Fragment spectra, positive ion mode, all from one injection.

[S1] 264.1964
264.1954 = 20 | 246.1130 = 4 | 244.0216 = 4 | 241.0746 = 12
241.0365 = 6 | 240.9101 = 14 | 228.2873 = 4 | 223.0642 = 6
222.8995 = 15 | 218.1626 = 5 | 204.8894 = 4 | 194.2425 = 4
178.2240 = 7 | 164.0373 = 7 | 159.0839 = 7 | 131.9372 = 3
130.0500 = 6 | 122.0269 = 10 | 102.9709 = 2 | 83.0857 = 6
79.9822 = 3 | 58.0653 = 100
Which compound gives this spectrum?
[M+H]+ of C16H25NO2; a weak lead is Tramadol, COc1cccc(C2(O)CCCCC2CN(C)C)c1 or something close to it. Confidence 0.59. Energy setting: 20.
Possible structures for C16H25NO2 [M+H]+ (probability): Tramadol, COc1cccc(C2(O)CCCCC2CN(C)C)c1 0.43; Desvenlafaxine, CN(C)CC(c1ccc(O)cc1)C1(O)CCCCC1 0.15; CC1CCCC(CN(C)C)C1(O)c1cccc(O)c1 0.05; CC1CCC(CN(C)C)C(O)(c2cccc(O)c2)C1 0.03; other 0.34
Peak formulas, by exact mass: 58.0653 C3H8N+; 83.0857 C6H11+ (C10H15NO2 lost); 264.1954 C16H26NO2+ precursor

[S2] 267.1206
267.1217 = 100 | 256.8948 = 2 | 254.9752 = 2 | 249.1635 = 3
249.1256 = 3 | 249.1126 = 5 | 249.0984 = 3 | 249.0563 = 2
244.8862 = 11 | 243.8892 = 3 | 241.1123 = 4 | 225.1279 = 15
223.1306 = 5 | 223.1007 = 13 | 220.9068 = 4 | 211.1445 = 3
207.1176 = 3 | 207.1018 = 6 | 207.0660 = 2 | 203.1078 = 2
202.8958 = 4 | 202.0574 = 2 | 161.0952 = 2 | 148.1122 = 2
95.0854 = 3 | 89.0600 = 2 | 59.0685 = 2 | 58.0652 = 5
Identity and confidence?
Tentative composition C12H20NaO5+. This scan alone may not settle the call. Energy setting: 20.

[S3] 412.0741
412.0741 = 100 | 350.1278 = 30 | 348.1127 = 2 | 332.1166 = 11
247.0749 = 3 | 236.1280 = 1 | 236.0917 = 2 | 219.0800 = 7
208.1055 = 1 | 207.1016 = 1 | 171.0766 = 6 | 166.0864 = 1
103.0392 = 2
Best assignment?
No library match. No confident formula. Mass differences fit SO3 to 332.1166. Small ions: 171.0766 C7H11N2O3+, 103.0392 C4H7O3+. Energy setting: 20.

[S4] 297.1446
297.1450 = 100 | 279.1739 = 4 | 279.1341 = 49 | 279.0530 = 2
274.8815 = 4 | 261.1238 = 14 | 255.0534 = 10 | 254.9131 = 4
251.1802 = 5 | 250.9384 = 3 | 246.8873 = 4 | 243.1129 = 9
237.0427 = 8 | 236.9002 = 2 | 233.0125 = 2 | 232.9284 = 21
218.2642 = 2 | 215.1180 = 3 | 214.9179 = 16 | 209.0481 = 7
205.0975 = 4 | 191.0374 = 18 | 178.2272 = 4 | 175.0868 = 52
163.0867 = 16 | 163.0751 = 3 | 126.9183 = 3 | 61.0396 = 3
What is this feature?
Likely formula C14H20N2O5 ([M+H]+, ion C14H21N2O5+). This scan alone may not settle the call. Confidence 0.89. Energy setting: 20.
Peak formulas, by exact mass: 163.0751 C10H11O2+ (C4H10N2O3 lost); 163.0867 C9H11N2O+ (C5H10O4 lost); 175.0868 C10H11N2O+ (C4H10O4 lost); 205.0975 C11H13N2O2+ (C3H8O3 lost); 215.1180 C13H15N2O+ (CH6O4 lost); 243.1129 C14H15N2O2+ (3 H2O lost); 261.1238 C14H17N2O3+ (2 H2O lost); 279.1341 C14H19N2O4+ (H2O lost); 297.1450 C14H21N2O5+ precursor

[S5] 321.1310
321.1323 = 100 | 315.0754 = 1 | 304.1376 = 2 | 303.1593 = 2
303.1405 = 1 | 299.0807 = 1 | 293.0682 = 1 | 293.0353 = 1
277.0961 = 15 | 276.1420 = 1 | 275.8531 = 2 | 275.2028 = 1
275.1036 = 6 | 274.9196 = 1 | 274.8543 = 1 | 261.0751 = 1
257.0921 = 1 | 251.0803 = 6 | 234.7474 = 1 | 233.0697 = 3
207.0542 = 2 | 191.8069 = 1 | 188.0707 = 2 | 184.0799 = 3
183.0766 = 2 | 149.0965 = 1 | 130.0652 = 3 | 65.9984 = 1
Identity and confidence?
Tentative composition C12H26KO7+. Another ion of the same compound would help confirm this. Energy setting: 20.

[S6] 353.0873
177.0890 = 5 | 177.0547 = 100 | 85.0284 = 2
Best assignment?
The ion is C16H17O9+. This scan alone may not settle the call. Confidence 0.97. Energy setting: 20.
Peak formulas, by exact mass: 177.0547 C10H9O3+ (C6H8O6 lost)

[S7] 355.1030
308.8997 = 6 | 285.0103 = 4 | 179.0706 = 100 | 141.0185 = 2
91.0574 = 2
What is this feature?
Likely formula C16H18O9 ([M+H]+, ion C16H19O9+). Confidence 0.72. Energy setting: 20.
Peak formulas, by exact mass: 179.0706 C10H11O3+ (C6H8O6 lost)

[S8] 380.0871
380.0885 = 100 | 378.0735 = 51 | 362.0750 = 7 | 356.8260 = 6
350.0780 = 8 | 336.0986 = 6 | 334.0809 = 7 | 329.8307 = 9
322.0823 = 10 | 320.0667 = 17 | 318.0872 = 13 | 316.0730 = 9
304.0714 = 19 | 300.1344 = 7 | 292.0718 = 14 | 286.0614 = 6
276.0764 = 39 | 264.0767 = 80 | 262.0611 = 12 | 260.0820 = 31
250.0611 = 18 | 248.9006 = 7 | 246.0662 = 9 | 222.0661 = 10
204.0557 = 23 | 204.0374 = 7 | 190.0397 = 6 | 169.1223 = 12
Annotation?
Likely formula C19H13N3O6 ([M+H]+, ion C19H14N3O6+). Confidence 0.71. Energy setting: 20.
Peak formulas, by exact mass: 222.0661 C13H8N3O+ (C6H6O5 lost); 246.0662 C15H8N3O+ (C4H6O5 lost); 250.0611 C14H8N3O2+ (C5H6O4 lost); 260.0820 C16H10N3O+ (C3H4O5 lost); 262.0611 C15H8N3O2+ (C4H6O4 lost); 264.0767 C15H10N3O2+ (C4H4O4 lost); 276.0764 C16H10N3O2+ (C3H4O4 lost); 292.0718 C16H10N3O3+ (C3H4O3 lost); 304.0714 C17H10N3O3+ (C2H4O3 lost); 316.0730 C18H10N3O3+ (CH2O2 + H2O lost); 318.0872 C18H12N3O3+ (CH2O3 lost); 320.0667 C17H10N3O4+ (C2H4O2 lost); 322.0823 C17H12N3O4+ (C2H2O2 lost); 336.0986 C18H14N3O4+ (CO2 lost); 350.0780 C18H12N3O5+ (CH2O lost); 380.0885 C19H14N3O6+ precursor

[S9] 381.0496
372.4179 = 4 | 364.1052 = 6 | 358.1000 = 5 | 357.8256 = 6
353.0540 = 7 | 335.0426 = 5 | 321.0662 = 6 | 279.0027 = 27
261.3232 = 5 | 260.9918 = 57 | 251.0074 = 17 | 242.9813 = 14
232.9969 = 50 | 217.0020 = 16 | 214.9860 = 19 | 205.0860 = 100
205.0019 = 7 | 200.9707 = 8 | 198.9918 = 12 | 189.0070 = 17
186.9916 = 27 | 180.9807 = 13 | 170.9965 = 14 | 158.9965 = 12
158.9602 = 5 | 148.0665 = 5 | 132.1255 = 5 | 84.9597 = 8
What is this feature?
Reads as inorganic or metal-containing ion. This scan alone may not settle the call. Confidence 0.78. Energy setting: 20.

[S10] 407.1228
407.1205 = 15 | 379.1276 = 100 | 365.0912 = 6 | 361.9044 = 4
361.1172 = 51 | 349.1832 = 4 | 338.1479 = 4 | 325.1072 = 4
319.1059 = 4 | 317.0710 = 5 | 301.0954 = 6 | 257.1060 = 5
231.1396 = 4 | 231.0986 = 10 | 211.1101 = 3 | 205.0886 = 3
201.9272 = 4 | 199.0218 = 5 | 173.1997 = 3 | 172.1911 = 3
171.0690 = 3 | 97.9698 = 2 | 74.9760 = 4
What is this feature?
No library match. No confident formula. Mass differences fit CO to 379.1276, CH2O2 to 361.1172. Energy setting: 20.

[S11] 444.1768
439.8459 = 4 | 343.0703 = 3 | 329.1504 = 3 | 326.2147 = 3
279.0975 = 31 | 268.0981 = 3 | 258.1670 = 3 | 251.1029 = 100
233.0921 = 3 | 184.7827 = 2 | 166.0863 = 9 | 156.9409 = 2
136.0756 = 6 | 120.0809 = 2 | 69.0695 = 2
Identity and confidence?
[M+H]+ of C22H25N3O7; a weak lead is Asp-Tyr-Phe, NC(CC(=O)O)C(=O)NC(Cc1ccc(O)cc1)C(=O)NC(Cc1ccccc1)C(=O)O or something close to it. Confidence 0.70. Energy setting: 20.
Possible structures for C22H25N3O7 [M+H]+ (probability): Asp-Tyr-Phe, NC(CC(=O)O)C(=O)NC(Cc1ccc(O)cc1)C(=O)NC(Cc1ccccc1)C(=O)O 0.70; other 0.30
Peak formulas, by exact mass: 136.0756 C8H10NO+; 166.0863 C9H12NO2+; 251.1029 C12H15N2O4+ (C10H11NO3 lost); 279.0975 C13H15N2O5+ (C9H11NO2 lost)

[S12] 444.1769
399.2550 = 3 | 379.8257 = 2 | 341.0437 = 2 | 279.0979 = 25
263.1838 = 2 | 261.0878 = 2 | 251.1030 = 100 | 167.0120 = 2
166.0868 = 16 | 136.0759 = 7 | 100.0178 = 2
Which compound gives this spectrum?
Likely Asp-Tyr-Phe, NC(CC(=O)O)C(=O)NC(Cc1ccc(O)cc1)C(=O)NC(Cc1ccccc1)C(=O)O or a close isomer (C22H25N3O7, [M+H]+). Confidence 0.71. Energy setting: 20.
Possible structures for C22H25N3O7 [M+H]+ (probability): Asp-Tyr-Phe, NC(CC(=O)O)C(=O)NC(Cc1ccc(O)cc1)C(=O)NC(Cc1ccccc1)C(=O)O 0.71; other 0.29
Peak formulas, by exact mass: 136.0759 C8H10NO+; 166.0868 C9H12NO2+; 251.1030 C12H15N2O4+ (C10H11NO3 lost); 279.0979 C13H15N2O5+ (C9H11NO2 lost)

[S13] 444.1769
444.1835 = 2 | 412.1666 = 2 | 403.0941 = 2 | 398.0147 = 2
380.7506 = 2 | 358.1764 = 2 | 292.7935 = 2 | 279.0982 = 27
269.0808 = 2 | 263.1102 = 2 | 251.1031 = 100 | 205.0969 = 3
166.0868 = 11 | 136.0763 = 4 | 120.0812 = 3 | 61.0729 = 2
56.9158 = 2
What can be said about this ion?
Likely Asp-Tyr-Phe, NC(CC(=O)O)C(=O)NC(Cc1ccc(O)cc1)C(=O)NC(Cc1ccccc1)C(=O)O or a close isomer (C22H25N3O7, [M+H]+). Confidence 0.70. Energy setting: 20.
Possible structures for C22H25N3O7 [M+H]+ (probability): Asp-Tyr-Phe, NC(CC(=O)O)C(=O)NC(Cc1ccc(O)cc1)C(=O)NC(Cc1ccccc1)C(=O)O 0.70; other 0.30
Peak formulas, by exact mass: 136.0763 C8H10NO+; 166.0868 C9H12NO2+; 251.1031 C12H15N2O4+ (C10H11NO3 lost); 279.0982 C13H15N2O5+ (C9H11NO2 lost)

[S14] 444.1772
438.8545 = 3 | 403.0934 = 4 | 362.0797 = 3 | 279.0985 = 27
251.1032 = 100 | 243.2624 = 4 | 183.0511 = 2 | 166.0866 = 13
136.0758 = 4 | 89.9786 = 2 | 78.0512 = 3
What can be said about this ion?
Likely Asp-Tyr-Phe, NC(CC(=O)O)C(=O)NC(Cc1ccc(O)cc1)C(=O)NC(Cc1ccccc1)C(=O)O or a close isomer (C22H25N3O7, [M+H]+). Confidence 0.70. Energy setting: 20.
Possible structures for C22H25N3O7 [M+H]+ (probability): Asp-Tyr-Phe, NC(CC(=O)O)C(=O)NC(Cc1ccc(O)cc1)C(=O)NC(Cc1ccccc1)C(=O)O 0.70; other 0.30
Peak formulas, by exact mass: 166.0866 C9H12NO2+; 251.1032 C12H15N2O4+ (C10H11NO3 lost); 279.0985 C13H15N2O5+ (C9H11NO2 lost)

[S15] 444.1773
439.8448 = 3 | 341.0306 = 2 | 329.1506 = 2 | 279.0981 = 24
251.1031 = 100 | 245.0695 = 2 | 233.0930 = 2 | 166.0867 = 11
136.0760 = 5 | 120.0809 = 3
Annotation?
Likely Asp-Tyr-Phe, NC(CC(=O)O)C(=O)NC(Cc1ccc(O)cc1)C(=O)NC(Cc1ccccc1)C(=O)O or a close isomer (C22H25N3O7, [M+H]+). Confidence 0.70. Energy setting: 20.
Possible structures for C22H25N3O7 [M+H]+ (probability): Asp-Tyr-Phe, NC(CC(=O)O)C(=O)NC(Cc1ccc(O)cc1)C(=O)NC(Cc1ccccc1)C(=O)O 0.70; other 0.30
Peak formulas, by exact mass: 136.0760 C8H10NO+; 166.0867 C9H12NO2+; 251.1031 C12H15N2O4+ (C10H11NO3 lost); 279.0981 C13H15N2O5+ (C9H11NO2 lost)

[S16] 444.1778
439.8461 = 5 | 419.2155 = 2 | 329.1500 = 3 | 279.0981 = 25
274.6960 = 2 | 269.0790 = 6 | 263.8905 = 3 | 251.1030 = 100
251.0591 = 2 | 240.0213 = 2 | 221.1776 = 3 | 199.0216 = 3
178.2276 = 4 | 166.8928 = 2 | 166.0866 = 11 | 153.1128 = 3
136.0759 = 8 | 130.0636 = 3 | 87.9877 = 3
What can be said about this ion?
[M+H]+ of C22H25N3O7; a weak lead is Asp-Tyr-Phe, NC(CC(=O)O)C(=O)NC(Cc1ccc(O)cc1)C(=O)NC(Cc1ccccc1)C(=O)O or something close to it. Confidence 0.69. Energy setting: 20.
Possible structures for C22H25N3O7 [M+H]+ (probability): Asp-Tyr-Phe, NC(CC(=O)O)C(=O)NC(Cc1ccc(O)cc1)C(=O)NC(Cc1ccccc1)C(=O)O 0.69; other 0.31
Peak formulas, by exact mass: 136.0759 C8H10NO+; 166.0866 C9H12NO2+; 251.1030 C12H15N2O4+ (C10H11NO3 lost); 279.0981 C13H15N2O5+ (C9H11NO2 lost)

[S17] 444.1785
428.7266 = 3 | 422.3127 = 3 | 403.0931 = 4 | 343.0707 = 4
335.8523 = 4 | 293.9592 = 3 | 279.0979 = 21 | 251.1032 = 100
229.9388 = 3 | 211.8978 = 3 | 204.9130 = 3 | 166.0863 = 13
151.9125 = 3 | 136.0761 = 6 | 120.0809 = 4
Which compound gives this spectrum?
[M+H]+ of C22H25N3O7; a weak lead is Asp-Tyr-Phe, NC(CC(=O)O)C(=O)NC(Cc1ccc(O)cc1)C(=O)NC(Cc1ccccc1)C(=O)O or something close to it. Confidence 0.70. Energy setting: 20.
Possible structures for C22H25N3O7 [M+H]+ (probability): Asp-Tyr-Phe, NC(CC(=O)O)C(=O)NC(Cc1ccc(O)cc1)C(=O)NC(Cc1ccccc1)C(=O)O 0.70; other 0.30
Peak formulas, by exact mass: 120.0809 C8H10N+; 136.0761 C8H10NO+; 166.0863 C9H12NO2+; 251.1032 C12H15N2O4+ (C10H11NO3 lost); 279.0979 C13H15N2O5+ (C9H11NO2 lost)

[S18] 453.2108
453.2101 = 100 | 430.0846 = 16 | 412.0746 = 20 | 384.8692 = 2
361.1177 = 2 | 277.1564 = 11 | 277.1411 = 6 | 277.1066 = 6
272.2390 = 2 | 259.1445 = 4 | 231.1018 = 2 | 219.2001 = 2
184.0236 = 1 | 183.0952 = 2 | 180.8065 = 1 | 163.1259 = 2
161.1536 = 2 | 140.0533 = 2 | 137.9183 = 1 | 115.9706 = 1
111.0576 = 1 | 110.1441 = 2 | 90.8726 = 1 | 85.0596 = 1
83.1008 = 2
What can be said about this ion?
Tentative composition C18H38KO10+. Another ion of the same compound would help confirm this. Energy setting: 20.

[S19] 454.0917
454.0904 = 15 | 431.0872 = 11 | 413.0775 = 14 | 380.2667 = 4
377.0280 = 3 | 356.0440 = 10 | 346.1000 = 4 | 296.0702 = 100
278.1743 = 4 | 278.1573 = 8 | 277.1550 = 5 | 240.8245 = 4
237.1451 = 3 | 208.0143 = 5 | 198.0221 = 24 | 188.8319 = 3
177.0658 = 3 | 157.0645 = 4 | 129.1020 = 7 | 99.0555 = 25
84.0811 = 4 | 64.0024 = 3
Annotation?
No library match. No confident formula. Small ions: 129.1020 C6H13N2O+, 99.0555 C4H7N2O+. Energy setting: 20.

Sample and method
Study organism: Homo sapiens
Title: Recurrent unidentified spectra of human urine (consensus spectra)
